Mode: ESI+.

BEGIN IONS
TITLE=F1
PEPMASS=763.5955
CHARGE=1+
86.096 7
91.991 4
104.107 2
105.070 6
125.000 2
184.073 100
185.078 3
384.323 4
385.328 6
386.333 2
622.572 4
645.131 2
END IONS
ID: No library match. No formula scored well. Small ions: 105.070 C8H9+, 86.096 C5H12N+. Elutes at 1177 s.

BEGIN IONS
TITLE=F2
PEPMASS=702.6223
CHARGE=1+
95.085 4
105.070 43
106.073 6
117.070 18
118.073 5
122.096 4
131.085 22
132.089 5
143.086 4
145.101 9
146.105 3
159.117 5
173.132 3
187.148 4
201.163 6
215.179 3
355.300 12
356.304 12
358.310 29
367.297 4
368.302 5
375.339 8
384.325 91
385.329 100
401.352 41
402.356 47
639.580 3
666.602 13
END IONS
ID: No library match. No formula scored well. Precursor loses 2 H2O to 666.602. Small ions: 145.101 C11H13+, 131.085 C10H11+, 117.070 C9H9+, 105.070 C8H9+. Elutes at 1181 s.

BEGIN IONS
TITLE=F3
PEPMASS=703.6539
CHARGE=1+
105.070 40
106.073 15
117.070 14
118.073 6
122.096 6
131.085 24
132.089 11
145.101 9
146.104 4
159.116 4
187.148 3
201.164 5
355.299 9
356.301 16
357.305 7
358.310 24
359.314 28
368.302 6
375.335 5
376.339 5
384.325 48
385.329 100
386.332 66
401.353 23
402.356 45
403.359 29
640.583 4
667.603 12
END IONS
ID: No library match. No formula scored well. Small ions: 145.101 C11H13+, 131.085 C10H11+, 122.096 C8H12N+, 117.070 C9H9+, 105.070 C8H9+. The spectrum may be mixed. Elutes at 1211 s.

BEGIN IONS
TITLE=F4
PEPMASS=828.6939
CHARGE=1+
86.096 3
95.085 2
184.073 22 C9H12O4+•
252.268 18 C17H34N+
264.268 100 C18H34N+
282.279 8 C18H36NO+
384.385 3
630.616 11 C42H80NO2+
648.620 2
END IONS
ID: Ion C48H94NO9+, likely [M+H]+ of C48H93NO9; structure open. Elutes at 1229 s.

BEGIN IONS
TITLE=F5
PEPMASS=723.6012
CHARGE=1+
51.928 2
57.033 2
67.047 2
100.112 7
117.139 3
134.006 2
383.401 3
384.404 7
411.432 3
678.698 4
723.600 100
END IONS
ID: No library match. No formula scored well. Small ions: 117.139 C6H17N2+, 100.112 C6H14N+, 57.033 C3H5O+. Elutes at 1234 s.

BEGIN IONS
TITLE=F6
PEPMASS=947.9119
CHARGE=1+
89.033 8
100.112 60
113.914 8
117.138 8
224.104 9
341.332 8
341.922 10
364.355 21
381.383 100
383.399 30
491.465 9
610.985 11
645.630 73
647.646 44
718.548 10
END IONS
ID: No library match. No formula scored well. Small ions: 117.138 C6H17N2+, 100.112 C6H14N+. Elutes at 1299 s.

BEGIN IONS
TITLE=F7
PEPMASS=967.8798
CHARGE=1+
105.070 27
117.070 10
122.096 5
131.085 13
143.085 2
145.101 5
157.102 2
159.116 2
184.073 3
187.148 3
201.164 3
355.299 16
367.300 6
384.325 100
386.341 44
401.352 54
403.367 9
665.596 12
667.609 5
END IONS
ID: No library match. No formula scored well. Small ions: 131.085 C10H11+, 117.070 C9H9+, 105.070 C8H9+. Elutes at 1302 s.

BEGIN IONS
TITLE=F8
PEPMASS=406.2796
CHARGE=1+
50.147 5
52.510 6
53.421 5
104.624 6
108.239 7
111.440 6
129.018 100 C5H5O4+
185.080 95 C9H13O4+
259.154 16 C13H23O5+
END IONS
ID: Ion C20H40NO7+, likely [M+NH4]+ of C20H36O7; structure open. Class: Carboxylic acids and derivatives. Elutes at 1309 s.
Ranked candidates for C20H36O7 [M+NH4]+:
  CCCCCCOC(=O)C(O)(CC(=O)OCCCC)CC(=O)OCCCC: 0.28
  CCCCCCOC(=O)CC(O)(CC(=O)OCCCC)C(=O)OCCCC (in silico): 0.15
  tributyl 2-ethoxypropane-1,2,3-tricarboxylate, CCCCOC(=O)CC(CC(=O)OCCCC)(OCC)C(=O)OCCCC: 0.04
  something else: 0.53

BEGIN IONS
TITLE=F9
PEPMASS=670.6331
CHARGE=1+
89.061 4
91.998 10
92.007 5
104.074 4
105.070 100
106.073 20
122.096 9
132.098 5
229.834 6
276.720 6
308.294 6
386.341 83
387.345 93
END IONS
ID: Tentatively CCCCCCCCCCCCCCCCCC(=O)NCc1cccc(CNC(=O)CCCCCCCCCCCCCCCCC)c1 or a related isomer (C44H80N2O2, [M+H]+). What was isolated is the M+1 isotope of that ion. Elutes at 1312 s.

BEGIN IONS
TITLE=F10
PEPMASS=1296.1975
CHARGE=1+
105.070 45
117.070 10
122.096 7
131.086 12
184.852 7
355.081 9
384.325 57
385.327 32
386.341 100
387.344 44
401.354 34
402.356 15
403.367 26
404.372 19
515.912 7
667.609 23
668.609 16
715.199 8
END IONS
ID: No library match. No formula scored well. Small ions: 131.086 C10H11+, 122.096 C8H12N+, 117.070 C9H9+, 105.070 C8H9+. Elutes at 1320 s.

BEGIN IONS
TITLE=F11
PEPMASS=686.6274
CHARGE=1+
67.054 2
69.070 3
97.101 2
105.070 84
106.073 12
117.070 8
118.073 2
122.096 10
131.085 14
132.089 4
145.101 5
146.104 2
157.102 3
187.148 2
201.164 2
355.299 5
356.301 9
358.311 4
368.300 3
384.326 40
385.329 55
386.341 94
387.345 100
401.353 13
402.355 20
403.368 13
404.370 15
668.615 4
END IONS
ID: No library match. Formula candidates: C41H84NO6+ (score 0.86, explains 59%). Under C41H84NO6+: fragments: 668.615 C41H82NO5+, 402.355 C23H48NO4+, 387.345 C23H47O4+, 385.329 C23H45O4+, 355.299 C25H39O+, 145.101 C11H13+, 131.085 C10H11+, 122.096 C8H12N+, 117.070 C9H9+, 105.070 C8H9+. Elutes at 1399 s.

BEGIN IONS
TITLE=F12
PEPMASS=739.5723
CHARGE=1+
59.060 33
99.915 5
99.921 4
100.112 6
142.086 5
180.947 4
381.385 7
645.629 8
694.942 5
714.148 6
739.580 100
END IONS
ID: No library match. No formula scored well. Small ions: 100.112 C6H14N+, 59.060 C2H7N2+. Elutes at 1406 s.

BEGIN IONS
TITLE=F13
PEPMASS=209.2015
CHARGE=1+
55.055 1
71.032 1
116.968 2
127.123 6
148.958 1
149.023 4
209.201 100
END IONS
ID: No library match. No formula scored well. Small ions: 127.123 C7H15N2+, 55.055 C4H7+. Elutes at 1407 s.

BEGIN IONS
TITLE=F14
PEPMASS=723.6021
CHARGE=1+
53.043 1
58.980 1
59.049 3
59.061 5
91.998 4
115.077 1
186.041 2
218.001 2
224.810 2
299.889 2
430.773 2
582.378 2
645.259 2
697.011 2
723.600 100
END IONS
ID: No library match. No formula scored well. Small ions: 59.061 C2H7N2+, 59.049 C3H7O+. Elutes at 1407 s.

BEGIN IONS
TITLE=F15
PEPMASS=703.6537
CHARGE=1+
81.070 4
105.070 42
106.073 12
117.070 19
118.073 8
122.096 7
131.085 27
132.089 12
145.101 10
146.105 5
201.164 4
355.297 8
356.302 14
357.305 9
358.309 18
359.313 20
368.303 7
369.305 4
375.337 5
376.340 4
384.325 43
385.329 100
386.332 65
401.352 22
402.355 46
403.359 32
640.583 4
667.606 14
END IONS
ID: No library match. No formula scored well. Small ions: 145.101 C11H13+, 131.085 C10H11+, 122.096 C8H12N+, 117.070 C9H9+, 105.070 C8H9+. The spectrum may be mixed. Elutes at 1408 s.

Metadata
Species: Homo sapiens
Instrument: Thermo Q Exactive Orbitrap
Material: lung cancer cells
Genotype: wild type
Time: 24 hours
Strain: A549
Method: reversed phase C30, positive mode
Run details: treatment: 10pc FBS and [U-13C6] glucose
Project: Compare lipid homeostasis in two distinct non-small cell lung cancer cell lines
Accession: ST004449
